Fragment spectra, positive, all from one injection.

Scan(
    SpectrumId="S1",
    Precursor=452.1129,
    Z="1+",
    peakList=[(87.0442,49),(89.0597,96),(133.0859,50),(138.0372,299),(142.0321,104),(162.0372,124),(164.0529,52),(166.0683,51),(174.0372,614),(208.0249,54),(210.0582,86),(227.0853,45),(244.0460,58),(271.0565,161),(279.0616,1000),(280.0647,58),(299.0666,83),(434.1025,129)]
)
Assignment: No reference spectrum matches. Candidate ion formulas, none certain: C19H22N3O8S+ (97% of fragment height); C22H23NNaO6S+ (94% of fragment height). Neutral losses: H2O to 434.1025. Small ions: 89.0597 C4H9O2+. Retention time: 4.1 min.

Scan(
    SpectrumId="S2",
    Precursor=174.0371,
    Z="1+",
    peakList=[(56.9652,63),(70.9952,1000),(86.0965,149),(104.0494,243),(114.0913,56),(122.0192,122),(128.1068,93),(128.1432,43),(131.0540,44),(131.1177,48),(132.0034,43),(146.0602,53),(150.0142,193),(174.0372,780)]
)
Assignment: Best ion formula, uncertain: C10H8NS+. Estimated probability 0.60. Retention time: 3.7 min.
Fragment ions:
  m/z 174.0372 precursor
  m/z 122.0192 C7H6S+•
  m/z 104.0494 C7H6N+ loss of C3H2S
  m/z 70.9952 C3H3S+ loss of C7H5N

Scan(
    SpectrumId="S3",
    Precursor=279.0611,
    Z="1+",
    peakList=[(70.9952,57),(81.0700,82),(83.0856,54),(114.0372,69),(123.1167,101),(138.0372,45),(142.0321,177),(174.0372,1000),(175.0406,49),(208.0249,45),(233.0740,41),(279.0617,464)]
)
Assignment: Likely formula C13H14N2OS2 ([M+H]+, ion C13H15N2OS2+). Estimated probability 0.79. Retention time: 4.3 min.
Fragment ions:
  m/z 279.0617 precursor
  m/z 233.0740 C12H13N2OS+ loss of CH2S
  m/z 208.0249 C10H10NS2+ loss of C3H5NO
  m/z 174.0372 C10H8NS+ loss of C3H7NOS
  m/z 142.0321 C6H8NOS+ loss of C7H7NS
  m/z 138.0372 C7H8NS+ loss of C6H7NOS
  m/z 114.0372 C5H8NS+ loss of C8H7NOS
  m/z 83.0856 C6H11+ loss of C7H4N2OS2
  m/z 81.0700 C6H9+ loss of C7H6N2OS2
  m/z 70.9952 C3H3S+
Chance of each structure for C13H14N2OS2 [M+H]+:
  3-[(2-phenyl-1,3-thiazol-5-yl)methylsulfanyl]propanamide, NC(=O)CCSCc1cnc(-c2ccccc2)s1, p=0.10
  not listed, p=0.90

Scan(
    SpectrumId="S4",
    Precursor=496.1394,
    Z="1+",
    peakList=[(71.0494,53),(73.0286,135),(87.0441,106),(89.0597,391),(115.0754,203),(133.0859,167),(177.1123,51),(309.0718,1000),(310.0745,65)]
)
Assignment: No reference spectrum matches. Candidate ion formulas, none certain: C24H27NNaO7S+ (91% of fragment height). Small ions: 115.0754 C6H11O2+, 89.0597 C4H9O2+, 87.0441 C4H7O2+, 73.0286 C3H5O2+, 71.0494 C4H7O+. Often a marker: 89.0597 (polyethylene glycol unit); isomers are possible. Retention time: 3.9 min.

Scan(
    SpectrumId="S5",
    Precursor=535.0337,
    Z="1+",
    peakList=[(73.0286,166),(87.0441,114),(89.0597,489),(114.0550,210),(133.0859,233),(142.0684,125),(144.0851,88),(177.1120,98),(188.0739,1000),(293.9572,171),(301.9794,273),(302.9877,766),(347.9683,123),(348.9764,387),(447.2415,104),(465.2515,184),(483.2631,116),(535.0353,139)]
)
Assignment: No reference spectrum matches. No formula scored well. Small ions: 114.0550 C5H8NO2+, 89.0597 C4H9O2+, 87.0441 C4H7O2+, 73.0286 C3H5O2+. Often a marker: 89.0597 (polyethylene glycol unit); isomers are possible. Retention time: 4.6 min.

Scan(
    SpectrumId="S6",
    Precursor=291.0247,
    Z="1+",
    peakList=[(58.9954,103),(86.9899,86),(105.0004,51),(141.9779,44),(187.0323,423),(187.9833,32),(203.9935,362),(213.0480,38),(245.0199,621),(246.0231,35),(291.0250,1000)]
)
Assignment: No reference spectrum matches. Candidate ion formulas, none certain: C13H11N2O2S2+ (87% of fragment height). The first would be C13H10N2O2S2 as [M+H]+. Assuming C13H11N2O2S2+: peaks explained: 245.0199 C12H9N2S2+, 213.0480 C12H9N2S+, 203.9935 C10H6NS2+, 187.9833 C6H6NO2S2+, 187.0323 C10H7N2S+, 141.9779 C5H4NS2+, 105.0004 C3H5O2S+, 86.9899 C3H3OS+, 58.9954 C2H3S+. Neutral losses: CH2O2 to 245.0199. Retention time: 4.5 min.

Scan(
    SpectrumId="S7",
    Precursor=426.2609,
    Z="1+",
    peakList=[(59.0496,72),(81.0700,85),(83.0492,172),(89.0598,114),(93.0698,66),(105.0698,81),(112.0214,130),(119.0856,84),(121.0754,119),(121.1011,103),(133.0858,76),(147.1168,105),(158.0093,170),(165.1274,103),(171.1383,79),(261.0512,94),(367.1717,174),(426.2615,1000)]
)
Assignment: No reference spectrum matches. No formula scored well. Small ions: 171.1383 C10H19O2+, 165.1274 C11H17O+, 147.1168 C11H15+, 121.0754 C7H9N2+, 119.0856 C9H11+, 105.0698 C8H9+, 93.0698 C7H9+, 89.0598 C4H9O2+, 83.0492 C5H7O+, 81.0700 C6H9+, 59.0496 C3H7O+. Often a marker: 89.0598 (polyethylene glycol unit); isomers are possible. Retention time: 4.3 min.

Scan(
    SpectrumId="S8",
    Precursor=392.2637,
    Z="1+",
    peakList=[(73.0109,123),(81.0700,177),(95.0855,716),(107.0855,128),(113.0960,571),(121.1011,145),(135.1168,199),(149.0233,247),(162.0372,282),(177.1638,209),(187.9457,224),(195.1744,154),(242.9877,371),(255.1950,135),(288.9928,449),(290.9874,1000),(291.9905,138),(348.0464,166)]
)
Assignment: Ion formula C19H38NO7+; adduct and structure open. This scan alone may not settle the call. Retention time: 5.1 min.

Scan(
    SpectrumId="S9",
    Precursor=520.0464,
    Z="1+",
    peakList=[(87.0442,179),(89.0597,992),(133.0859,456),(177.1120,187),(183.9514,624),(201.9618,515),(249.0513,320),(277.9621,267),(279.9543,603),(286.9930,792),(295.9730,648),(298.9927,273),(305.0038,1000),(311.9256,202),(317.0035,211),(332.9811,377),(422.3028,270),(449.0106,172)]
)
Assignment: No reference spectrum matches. No formula scored well. Small ions: 89.0597 C4H9O2+, 87.0442 C4H7O2+. Often a marker: 89.0597 (polyethylene glycol unit); isomers are possible. Retention time: 4.4 min.

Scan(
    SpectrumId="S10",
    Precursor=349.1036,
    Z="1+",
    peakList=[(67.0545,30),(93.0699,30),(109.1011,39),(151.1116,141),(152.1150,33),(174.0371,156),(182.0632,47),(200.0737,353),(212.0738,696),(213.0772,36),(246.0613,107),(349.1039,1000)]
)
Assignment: Best ion formula, uncertain: C17H21N2O2S2+. Estimated probability 0.55. Retention time: 4.5 min.
Fragment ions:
  m/z 349.1039 precursor
  m/z 246.0613 C10H16NO2S2+ loss of C7H5N
  m/z 212.0738 C10H14NO2S+ loss of C7H7NS
  m/z 200.0737 C9H14NO2S+ loss of C8H7NS
  m/z 182.0632 C9H12NOS+ loss of C8H9NOS
  m/z 174.0371 C10H8NS+ loss of C7H13NO2S
  m/z 151.1116 C10H15O+ loss of C7H6N2OS2
  m/z 109.1011 C8H13+
  m/z 93.0699 C7H9+
  m/z 67.0545 C5H7+

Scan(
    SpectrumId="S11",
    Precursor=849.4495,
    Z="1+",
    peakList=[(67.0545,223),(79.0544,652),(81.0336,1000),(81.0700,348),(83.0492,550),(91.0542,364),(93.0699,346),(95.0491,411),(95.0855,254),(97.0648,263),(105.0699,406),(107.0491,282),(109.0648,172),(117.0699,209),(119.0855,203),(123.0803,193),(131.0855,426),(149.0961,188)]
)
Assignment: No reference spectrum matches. No formula scored well. Small ions: 149.0961 C10H13O+, 131.0855 C10H11+, 123.0803 C8H11O+, 119.0855 C9H11+, 117.0699 C9H9+, 109.0648 C7H9O+, 107.0491 C7H7O+, 105.0699 C8H9+, 97.0648 C6H9O+, 95.0855 C7H11+, 95.0491 C6H7O+, 93.0699 C7H9+, 91.0542 C7H7+, 83.0492 C5H7O+, 81.0700 C6H9+, 81.0336 C5H5O+, 79.0544 C6H7+, 67.0545 C5H7+. Often a marker: 91.0542 (benzyl or tropylium); isomers are possible. Retention time: 3.4 min.

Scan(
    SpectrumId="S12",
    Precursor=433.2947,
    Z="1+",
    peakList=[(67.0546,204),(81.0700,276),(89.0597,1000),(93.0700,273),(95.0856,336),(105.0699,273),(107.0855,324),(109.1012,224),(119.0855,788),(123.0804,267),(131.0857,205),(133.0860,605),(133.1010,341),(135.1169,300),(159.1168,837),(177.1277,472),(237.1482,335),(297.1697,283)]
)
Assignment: Best ion formula, uncertain: C26H41O5+. Estimated probability 0.53. Retention time: 4.5 min.
Fragment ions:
  m/z 297.1697 C16H25O5+ loss of C10H16
  m/z 237.1482 C14H21O3+ loss of C12H20O2
  m/z 177.1277 C12H17O+
  m/z 159.1168 C12H15+
  m/z 135.1169 C10H15+
  m/z 131.0857 C10H11+
  m/z 123.0804 C8H11O+
  m/z 119.0855 C9H11+
  m/z 109.1012 C8H13+
  m/z 107.0855 C8H11+
  m/z 105.0699 C8H9+
  m/z 95.0856 C7H11+
  m/z 93.0700 C7H9+
  m/z 81.0700 C6H9+
  m/z 67.0546 C5H7+

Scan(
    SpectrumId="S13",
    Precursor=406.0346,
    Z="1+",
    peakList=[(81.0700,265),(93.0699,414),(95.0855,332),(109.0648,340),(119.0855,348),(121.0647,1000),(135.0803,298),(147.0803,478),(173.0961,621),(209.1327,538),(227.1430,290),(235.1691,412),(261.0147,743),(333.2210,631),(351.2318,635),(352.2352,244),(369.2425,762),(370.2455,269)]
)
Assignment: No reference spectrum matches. No formula scored well. Small ions: 135.0803 C9H11O+, 121.0647 C8H9O+, 119.0855 C9H11+, 109.0648 C7H9O+, 95.0855 C7H11+, 93.0699 C7H9+, 81.0700 C6H9+. Retention time: 4.7 min.

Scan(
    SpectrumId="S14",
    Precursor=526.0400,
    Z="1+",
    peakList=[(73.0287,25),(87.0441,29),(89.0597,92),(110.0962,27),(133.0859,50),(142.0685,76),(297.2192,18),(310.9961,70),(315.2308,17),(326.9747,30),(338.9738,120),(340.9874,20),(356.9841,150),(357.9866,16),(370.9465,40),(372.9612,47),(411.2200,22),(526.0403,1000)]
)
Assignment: Reads as inorganic or metal-containing ion. Estimated probability 0.80. Retention time: 4.3 min.

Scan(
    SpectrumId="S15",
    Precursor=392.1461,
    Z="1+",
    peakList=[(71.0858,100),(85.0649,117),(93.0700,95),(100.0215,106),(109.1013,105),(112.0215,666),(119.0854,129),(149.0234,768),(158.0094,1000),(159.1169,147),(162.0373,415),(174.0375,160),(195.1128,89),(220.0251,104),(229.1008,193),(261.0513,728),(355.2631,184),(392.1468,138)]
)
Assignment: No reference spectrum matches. No formula scored well. Small ions: 159.1169 C12H15+, 119.0854 C9H11+, 109.1013 C8H13+, 93.0700 C7H9+, 85.0649 C5H9O+, 71.0858 C5H11+. Retention time: 4.2 min.

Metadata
Organism or sample type: Homo sapiens
MS platform: Q Exactive
Study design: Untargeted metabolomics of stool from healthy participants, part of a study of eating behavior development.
This injection: clinical group: healthy; method: C18 RP-UHPLC, Q Exactive, positive mode; material: stool; extract: ethanol-water (9:1)
Dataset: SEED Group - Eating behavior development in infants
Tags: Metabolomics
